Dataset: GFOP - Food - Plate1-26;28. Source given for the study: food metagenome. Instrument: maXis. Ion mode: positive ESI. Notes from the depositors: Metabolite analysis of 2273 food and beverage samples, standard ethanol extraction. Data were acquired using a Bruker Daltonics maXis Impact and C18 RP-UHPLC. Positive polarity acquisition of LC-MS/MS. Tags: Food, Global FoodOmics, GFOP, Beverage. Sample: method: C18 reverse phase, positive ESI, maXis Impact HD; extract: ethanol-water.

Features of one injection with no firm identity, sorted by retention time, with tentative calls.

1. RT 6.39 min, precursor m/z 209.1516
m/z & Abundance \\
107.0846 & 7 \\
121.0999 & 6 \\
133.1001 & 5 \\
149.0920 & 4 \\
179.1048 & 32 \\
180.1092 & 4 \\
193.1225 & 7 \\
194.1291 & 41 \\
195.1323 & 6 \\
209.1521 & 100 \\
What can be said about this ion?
No confident formula. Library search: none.

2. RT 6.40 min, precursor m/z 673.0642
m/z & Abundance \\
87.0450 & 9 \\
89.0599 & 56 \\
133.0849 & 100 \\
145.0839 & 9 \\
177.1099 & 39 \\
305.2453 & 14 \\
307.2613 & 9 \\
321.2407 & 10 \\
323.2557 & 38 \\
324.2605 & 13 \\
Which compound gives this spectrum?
By mass alone: 89.0599 C4H9O2+, 87.0450 C4H7O2+. Commonly read as 89.0599 (polyethylene glycol unit), though other structures fit. No confident formula. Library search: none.

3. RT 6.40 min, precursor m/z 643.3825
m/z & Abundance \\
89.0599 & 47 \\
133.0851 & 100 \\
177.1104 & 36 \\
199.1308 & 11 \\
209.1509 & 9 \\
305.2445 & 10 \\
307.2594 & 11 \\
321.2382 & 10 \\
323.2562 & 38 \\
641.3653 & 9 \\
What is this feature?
By mass alone: 89.0599 C4H9O2+. Commonly read as 89.0599 (polyethylene glycol unit), though other structures fit. No confident formula. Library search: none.

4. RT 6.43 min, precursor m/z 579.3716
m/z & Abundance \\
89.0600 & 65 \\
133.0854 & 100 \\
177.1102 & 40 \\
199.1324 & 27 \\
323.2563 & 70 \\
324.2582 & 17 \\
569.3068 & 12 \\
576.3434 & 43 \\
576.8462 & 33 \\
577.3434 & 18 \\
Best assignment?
By mass alone: 89.0600 C4H9O2+. Commonly read as 89.0600 (polyethylene glycol unit), though other structures fit. No confident formula. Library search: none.

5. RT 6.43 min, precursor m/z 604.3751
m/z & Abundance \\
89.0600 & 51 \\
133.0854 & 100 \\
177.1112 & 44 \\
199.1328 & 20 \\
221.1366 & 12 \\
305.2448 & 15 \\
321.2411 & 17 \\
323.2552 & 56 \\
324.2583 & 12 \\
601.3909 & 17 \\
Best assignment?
By mass alone: 89.0600 C4H9O2+. Commonly read as 89.0600 (polyethylene glycol unit), though other structures fit. No confident formula. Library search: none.

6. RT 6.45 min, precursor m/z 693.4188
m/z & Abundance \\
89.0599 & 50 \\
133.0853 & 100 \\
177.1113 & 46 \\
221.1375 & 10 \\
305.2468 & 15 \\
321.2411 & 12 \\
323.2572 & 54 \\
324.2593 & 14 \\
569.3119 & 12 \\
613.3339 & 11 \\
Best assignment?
By mass alone: 89.0599 C4H9O2+. Commonly read as 89.0599 (polyethylene glycol unit), though other structures fit. No confident formula. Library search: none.

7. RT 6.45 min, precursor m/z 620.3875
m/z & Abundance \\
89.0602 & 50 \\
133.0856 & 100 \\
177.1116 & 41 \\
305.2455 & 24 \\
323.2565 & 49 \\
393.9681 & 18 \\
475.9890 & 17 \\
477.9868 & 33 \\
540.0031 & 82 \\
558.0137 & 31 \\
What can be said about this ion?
By mass alone: 89.0602 C4H9O2+. Commonly read as 89.0602 (polyethylene glycol unit), though other structures fit. No confident formula. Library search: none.

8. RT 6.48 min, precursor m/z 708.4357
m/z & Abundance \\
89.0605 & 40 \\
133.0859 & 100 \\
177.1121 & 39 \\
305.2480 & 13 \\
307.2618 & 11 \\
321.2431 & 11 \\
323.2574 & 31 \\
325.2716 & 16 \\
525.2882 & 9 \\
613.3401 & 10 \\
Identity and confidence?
By mass alone: 89.0605 C4H9O2+. Commonly read as 89.0605 (polyethylene glycol unit), though other structures fit. No confident formula. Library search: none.
